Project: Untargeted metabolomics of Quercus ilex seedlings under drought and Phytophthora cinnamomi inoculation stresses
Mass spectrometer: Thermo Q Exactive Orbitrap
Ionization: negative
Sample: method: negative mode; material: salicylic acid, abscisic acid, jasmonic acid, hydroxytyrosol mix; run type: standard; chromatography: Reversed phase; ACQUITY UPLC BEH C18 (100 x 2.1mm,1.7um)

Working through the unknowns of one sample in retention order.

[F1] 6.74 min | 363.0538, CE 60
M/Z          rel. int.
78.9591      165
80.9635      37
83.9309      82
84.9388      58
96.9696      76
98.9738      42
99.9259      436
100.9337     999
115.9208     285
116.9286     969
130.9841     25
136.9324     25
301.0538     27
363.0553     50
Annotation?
Reads as inorganic or metal-containing ion.

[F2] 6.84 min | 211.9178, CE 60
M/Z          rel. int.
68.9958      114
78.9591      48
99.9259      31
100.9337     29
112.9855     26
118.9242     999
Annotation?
Reads as inorganic or metal-containing ion.

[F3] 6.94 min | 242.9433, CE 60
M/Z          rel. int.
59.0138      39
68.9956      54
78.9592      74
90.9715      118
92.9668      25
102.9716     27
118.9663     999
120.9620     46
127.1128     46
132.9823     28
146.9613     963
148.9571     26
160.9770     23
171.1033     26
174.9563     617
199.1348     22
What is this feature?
Reads as inorganic or metal-containing ion.

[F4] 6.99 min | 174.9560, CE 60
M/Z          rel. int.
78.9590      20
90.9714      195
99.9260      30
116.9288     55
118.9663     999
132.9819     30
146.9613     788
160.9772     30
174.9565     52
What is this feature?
Reads as calcium adduct ion (CaC3H3O6-).

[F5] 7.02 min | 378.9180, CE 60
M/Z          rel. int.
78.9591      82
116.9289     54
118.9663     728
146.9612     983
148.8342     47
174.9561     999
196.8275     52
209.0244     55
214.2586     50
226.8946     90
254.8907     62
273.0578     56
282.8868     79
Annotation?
Reads as inorganic or metal-containing ion.

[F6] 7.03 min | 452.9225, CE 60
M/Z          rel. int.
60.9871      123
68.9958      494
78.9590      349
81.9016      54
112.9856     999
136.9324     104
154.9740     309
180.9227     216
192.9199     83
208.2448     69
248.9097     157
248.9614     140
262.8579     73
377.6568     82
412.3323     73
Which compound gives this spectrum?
Reads as inorganic or metal-containing ion.

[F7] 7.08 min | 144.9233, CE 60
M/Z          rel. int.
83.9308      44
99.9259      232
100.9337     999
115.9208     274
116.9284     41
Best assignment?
Reads as inorganic or metal-containing ion.

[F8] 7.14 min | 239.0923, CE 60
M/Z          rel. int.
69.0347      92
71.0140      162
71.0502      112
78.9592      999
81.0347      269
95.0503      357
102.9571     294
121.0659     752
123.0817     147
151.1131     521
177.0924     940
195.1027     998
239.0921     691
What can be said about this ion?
C12H15O5-; most likely C12H16O5 as [M-H]-. No structure assigned.
Ranked candidates for C12H16O5 [M-H]-: 0.21 2-carboxyethyl-5-furanpentanoic acid, O=C(O)CCCCc1ccc(CCC(=O)O)o1; 0.03 CMPF, CCCc1oc(CCC(=O)O)c(C(=O)O)c1C; 0.76 not listed
Peak formulas, by exact mass: 69.0347 C4H5O-; 71.0140 C3H3O2-; 71.0502 C4H7O-; 81.0347 C5H5O-; 95.0503 C6H7O-; 121.0659 C8H9O-; 123.0817 C8H11O-; 151.1131 C10H15O- (loss of C2O4); 177.0924 C11H13O2- (loss of CH2O3); 195.1027 C11H15O3- (loss of CO2); 239.0921 C12H15O5- (precursor)
